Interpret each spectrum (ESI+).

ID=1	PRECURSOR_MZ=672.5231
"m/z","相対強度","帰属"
"672.5276","100","C34H74NO11+ (precursor)"
"655.4973","10","C34H71O11+ (NH3 lost)"
"459.2813","7","C20H43O11+"
"613.3532","5",""
"489.3503","3",""
"133.0843","2",""
"282.2853","2",""
"177.1099","1",""
"89.0593","1","C4H9O2+"
"309.1904","1","C14H29O7+"
"282.3069","1",""
"441.2678","1",""
"393.2965","1",""
"371.2329","1",""
END
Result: Likely formula C34H70O11 ([M+NH4]+, ion C34H74NO11+). Likely class: Organooxygen compounds. This scan alone may not settle the call. Eluted at 2.3 min.
Structure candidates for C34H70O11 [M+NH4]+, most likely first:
- CCCCCCCCCCCCCCOCCOCCOCCOCCOCCOCCOCCOCCOCCOCCO 33%
- not listed 67%

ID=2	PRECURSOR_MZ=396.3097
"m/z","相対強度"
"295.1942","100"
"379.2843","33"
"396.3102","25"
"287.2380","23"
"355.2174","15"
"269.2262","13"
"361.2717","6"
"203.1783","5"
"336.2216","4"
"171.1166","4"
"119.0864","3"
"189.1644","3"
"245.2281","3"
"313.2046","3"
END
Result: Composition C23H42NO4+; not identified further. Some main peaks are unassigned, so the spectrum may be mixed. Eluted at 2.2 min.

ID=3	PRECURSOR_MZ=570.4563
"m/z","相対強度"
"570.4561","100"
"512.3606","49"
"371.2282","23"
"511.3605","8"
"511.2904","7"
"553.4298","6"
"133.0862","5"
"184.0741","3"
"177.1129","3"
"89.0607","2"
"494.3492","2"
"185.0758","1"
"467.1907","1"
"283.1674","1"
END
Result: Likely formula C29H60O9 ([M+NH4]+, ion C29H64NO9+). Eluted at 1.9 min.

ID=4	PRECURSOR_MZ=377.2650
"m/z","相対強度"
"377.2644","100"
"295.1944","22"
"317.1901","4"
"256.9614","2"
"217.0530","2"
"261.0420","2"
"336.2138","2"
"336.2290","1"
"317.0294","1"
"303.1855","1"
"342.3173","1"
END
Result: Composition C21H38NaO4+; not identified further. This ion alone may not settle the call. Eluted at 2.3 min.

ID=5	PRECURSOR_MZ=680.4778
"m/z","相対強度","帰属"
"663.4518","100","C42H64O4P+ (NH3 lost)"
"495.4033","55",""
"607.3945","25","C38H56O4P+ (C4H11N lost)"
"551.3298","19","C34H48O4P+"
"495.2681","16","C30H40O4P+"
"662.3946","12",""
"620.2689","12",""
"184.0709","7",""
"644.3217","4",""
"662.4559","3",""
"439.1935","3",""
"564.4144","2",""
"242.2851","2",""
END
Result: [M+NH4]+ of C42H63O4P; probably Tris(2,4-di-tert-butylphenyl)phosphate, CC(C)(C)c1ccc(OP(=O)(Oc2ccc(C(C)(C)C)cc2C(C)(C)C)Oc2ccc(C(C)(C)C)cc2C(C)(C)C)c(C(C)(C)C)c1 or a near isomer. Likely class: Organic phosphoric acids and derivatives. Eluted at 2.4 min.
Structure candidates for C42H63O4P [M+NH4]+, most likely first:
- Tris(2,4-di-tert-butylphenyl)phosphate, CC(C)(C)c1ccc(OP(=O)(Oc2ccc(C(C)(C)C)cc2C(C)(C)C)Oc2ccc(C(C)(C)C)cc2C(C)(C)C)c(C(C)(C)C)c1 34%
- not listed 66%

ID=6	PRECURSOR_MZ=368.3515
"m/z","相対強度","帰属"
"368.3515","100","C23H46NO2+ (precursor)"
"309.2796","25","C20H37O2+ (C3H9N lost)"
"350.3421","18","C23H44NO+ (H2O lost)"
"88.1126","11","C5H14N+"
"89.1157","7",""
"219.1732","6",""
"350.3029","4",""
"351.2356","4",""
"351.3279","3","C23H43O2+ (NH3 lost)"
"351.2956","3",""
"323.3095","2",""
"327.2304","2",""
"350.3669","2",""
"151.1447","2",""
END
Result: Best ion formula, uncertain: C23H46NO2+. This scan alone may not settle the call. Eluted at 2.4 min.

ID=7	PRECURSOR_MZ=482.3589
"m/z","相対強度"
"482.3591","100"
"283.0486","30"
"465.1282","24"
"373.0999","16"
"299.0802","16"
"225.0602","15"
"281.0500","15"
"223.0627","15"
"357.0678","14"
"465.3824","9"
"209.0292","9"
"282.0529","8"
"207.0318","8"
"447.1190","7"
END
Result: Composition C24H53NO6P+; not identified further. This scan alone may not settle the call. Some main peaks are unassigned, so the spectrum may be mixed. Eluted at 1.9 min.

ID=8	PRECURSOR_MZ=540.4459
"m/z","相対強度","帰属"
"540.4438","100","C28H62NO8+ (precursor)"
"327.2018","24","C14H31O8+"
"523.4214","10","C28H59O8+ (NH3 lost)"
"133.0858","6",""
"177.1119","3",""
"89.0601","3",""
"489.0561","2",""
"400.9817","1",""
"221.1380","1",""
"480.2023","1",""
"505.0814","1",""
"283.1732","1","C12H27O7+"
"523.1080","1",""
"480.2229","1",""
END
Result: Likely formula C28H58O8 ([M+NH4]+, ion C28H62NO8+). Eluted at 2.4 min.
Structure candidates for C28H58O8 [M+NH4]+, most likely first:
- CCCCCCCCCCCCCCOCCOCCOCCOCCOCCOCCOCCO 26%
- CCCCCCCCCCCCC(C)OCCOCCOCCOCCOCCOCCOCCO (in silico) 6%
- not listed 68%

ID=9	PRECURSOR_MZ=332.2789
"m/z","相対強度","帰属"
"315.2548","100","C18H35O4+ (NH3 lost)"
"185.1170","50",""
"241.1783","43",""
"149.0585","21",""
"139.1121","19","C9H15O+"
"121.1008","12","C9H13+"
"315.1461","10",""
"157.1229","10","C9H17O2+"
"283.2714","9",""
"297.2870","8",""
"315.1722","7",""
"105.0371","6",""
"95.0861","6","C7H11+"
"250.1522","6",""
END
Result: Best ion formula, uncertain: C18H38NO4+. This ion alone may not settle the call. Eluted at 2.4 min.

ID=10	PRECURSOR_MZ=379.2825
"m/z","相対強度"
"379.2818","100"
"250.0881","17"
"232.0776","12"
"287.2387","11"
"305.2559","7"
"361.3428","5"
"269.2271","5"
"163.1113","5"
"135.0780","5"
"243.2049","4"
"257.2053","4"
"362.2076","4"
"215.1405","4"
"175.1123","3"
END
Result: Composition C23H39O4+; not identified further. This scan alone may not settle the call. Eluted at 2.3 min.

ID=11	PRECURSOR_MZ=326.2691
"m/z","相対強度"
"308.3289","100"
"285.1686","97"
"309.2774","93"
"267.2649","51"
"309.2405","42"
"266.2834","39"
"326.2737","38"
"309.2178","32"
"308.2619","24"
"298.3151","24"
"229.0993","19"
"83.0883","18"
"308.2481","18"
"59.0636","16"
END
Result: Best ion formula, uncertain: C19H36NO3+. Eluted at 2.4 min.

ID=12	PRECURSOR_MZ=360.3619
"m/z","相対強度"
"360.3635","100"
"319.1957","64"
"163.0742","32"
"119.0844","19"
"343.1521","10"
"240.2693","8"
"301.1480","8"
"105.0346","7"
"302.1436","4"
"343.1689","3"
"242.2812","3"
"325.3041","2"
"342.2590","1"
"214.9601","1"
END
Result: Best ion formula, uncertain: C25H46N+. Eluted at 1.9 min.

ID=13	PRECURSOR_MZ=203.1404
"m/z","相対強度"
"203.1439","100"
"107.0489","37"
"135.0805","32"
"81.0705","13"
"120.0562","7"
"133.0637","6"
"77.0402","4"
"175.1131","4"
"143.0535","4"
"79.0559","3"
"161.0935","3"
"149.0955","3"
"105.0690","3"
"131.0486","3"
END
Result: By mass alone: 81.0705 C6H9+. No formula scored well. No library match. Eluted at 1.9 min.

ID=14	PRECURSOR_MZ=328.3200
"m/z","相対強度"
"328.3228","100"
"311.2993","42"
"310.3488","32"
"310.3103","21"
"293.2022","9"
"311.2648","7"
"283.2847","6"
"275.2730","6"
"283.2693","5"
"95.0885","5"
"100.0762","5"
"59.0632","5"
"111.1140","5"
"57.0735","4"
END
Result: Composition C20H42NO2+; not identified further. Eluted at 2.4 min.

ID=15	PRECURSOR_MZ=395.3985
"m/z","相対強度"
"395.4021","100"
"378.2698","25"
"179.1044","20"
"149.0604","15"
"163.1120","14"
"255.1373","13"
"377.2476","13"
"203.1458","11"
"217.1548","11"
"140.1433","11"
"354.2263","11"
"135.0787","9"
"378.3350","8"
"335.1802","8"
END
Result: Best ion formula, uncertain: C25H51N2O+. This scan alone may not settle the call. Eluted at 2.4 min.

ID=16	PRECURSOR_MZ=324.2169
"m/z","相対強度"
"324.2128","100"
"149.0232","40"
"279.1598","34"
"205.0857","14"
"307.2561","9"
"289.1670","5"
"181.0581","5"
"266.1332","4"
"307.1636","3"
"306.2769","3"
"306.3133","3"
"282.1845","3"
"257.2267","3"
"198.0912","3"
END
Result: Neutral losses: C2H7N to 279.1598. Ranked ion formulas (unconfirmed): C18H30NO4+ (score 0.29, explains 35%). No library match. Eluted at 2.4 min.

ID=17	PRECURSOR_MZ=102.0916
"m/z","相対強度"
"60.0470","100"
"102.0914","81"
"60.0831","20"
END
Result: Best ion formula, uncertain: C5H12NO+. Eluted at 2.3 min.

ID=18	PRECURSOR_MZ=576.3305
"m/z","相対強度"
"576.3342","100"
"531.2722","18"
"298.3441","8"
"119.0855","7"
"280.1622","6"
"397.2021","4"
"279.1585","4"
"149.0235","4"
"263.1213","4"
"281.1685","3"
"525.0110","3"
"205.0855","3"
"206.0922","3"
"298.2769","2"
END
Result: Neutral losses: C2H7N to 531.2722. By mass alone: 119.0855 C9H11+. No formula scored well. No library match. Eluted at 2.2 min.

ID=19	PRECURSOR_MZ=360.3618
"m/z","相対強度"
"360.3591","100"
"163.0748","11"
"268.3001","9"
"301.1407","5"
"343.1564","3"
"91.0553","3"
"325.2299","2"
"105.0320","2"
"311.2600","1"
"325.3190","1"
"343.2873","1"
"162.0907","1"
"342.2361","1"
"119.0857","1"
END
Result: By mass alone: 119.0857 C9H11+, 91.0553 C7H7+. Possible markers: 91.0553 (benzyl or tropylium). No formula scored well. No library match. Eluted at 2.3 min.

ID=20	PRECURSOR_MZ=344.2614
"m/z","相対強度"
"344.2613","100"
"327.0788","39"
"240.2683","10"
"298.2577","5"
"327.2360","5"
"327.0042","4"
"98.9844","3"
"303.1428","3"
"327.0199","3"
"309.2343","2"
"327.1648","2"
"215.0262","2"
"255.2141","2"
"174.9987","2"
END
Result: Likely formula C19H37NO2S ([M+H]+, ion C19H38NO2S+). Eluted at 1.9 min.

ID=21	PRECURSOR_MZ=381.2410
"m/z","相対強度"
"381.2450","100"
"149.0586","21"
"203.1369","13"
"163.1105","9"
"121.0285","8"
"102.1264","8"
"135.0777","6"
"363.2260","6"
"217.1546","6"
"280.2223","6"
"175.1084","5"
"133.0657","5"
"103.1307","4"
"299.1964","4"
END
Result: Best ion formula, uncertain: C25H33O3+. Eluted at 2.3 min.

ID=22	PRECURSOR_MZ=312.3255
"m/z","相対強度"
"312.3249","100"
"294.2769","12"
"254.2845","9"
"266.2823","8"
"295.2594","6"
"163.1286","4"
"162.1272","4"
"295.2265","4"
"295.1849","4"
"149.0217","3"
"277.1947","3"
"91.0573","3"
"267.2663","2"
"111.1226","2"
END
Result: Best ion formula, uncertain: C20H42NO+. Eluted at 2.4 min.

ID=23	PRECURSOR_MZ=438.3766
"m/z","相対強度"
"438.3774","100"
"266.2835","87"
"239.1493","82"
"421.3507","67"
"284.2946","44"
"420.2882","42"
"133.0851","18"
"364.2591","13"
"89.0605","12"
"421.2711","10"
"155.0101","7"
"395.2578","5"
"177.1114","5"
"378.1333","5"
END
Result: Composition C23H52NO6+; not identified further. This scan alone may not settle the call. Eluted at 2.1 min.

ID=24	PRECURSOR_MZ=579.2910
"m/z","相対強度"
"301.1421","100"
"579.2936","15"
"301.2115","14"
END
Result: Composition C32H44NaO8+; not identified further. This scan alone may not settle the call. Eluted at 2.3 min.

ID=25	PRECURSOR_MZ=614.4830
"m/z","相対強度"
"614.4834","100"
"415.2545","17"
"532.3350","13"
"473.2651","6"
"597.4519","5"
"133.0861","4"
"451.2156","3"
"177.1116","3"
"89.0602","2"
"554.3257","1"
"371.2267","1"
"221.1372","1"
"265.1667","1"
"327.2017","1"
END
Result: Likely formula C31H64O10 ([M+NH4]+, ion C31H68NO10+). Eluted at 1.9 min.

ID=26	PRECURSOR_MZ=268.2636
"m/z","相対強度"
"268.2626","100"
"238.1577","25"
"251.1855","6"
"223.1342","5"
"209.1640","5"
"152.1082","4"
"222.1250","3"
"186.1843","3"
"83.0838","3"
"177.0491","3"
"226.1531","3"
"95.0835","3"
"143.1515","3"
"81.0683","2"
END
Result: No formula scored well. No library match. Eluted at 1.9 min.

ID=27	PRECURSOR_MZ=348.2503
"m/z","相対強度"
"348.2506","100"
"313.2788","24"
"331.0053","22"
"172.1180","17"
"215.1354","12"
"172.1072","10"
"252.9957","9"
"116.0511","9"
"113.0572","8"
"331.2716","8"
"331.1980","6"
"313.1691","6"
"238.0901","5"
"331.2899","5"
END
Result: Best ion formula, uncertain: C19H35NNaO3+. This ion alone may not settle the call. Eluted at 2.3 min.

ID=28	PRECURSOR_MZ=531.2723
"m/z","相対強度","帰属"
"531.2744","100","C33H39O6+ (precursor)"
"119.0856","33","C9H11+"
"133.0647","7","C9H9O+"
"397.2016","7","C24H29O5+"
"411.1816","6","C24H27O6+"
"263.1267","4","C15H19O4+"
"307.1168","3","C16H19O6+"
"235.1488","2","C18H19+"
"472.2867","1",""
"243.1041","1",""
"237.1649","1",""
"277.1070","1",""
"529.5851","1",""
END
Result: Best ion formula, uncertain: C33H39O6+. This ion alone may not settle the call. Eluted at 2.2 min.

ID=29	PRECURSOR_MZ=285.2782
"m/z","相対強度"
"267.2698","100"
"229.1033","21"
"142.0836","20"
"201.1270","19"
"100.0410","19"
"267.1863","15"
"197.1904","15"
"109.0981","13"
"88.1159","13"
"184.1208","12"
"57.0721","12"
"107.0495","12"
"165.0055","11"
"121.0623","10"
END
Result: Composition C18H37O2+; not identified further. Eluted at 2.3 min.

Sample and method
Species: Mus musculus
Material: dorsal root ganglia
Treatment: high-fat diet
Time: 24 weeks of age
Strain: C57BL/6
Title: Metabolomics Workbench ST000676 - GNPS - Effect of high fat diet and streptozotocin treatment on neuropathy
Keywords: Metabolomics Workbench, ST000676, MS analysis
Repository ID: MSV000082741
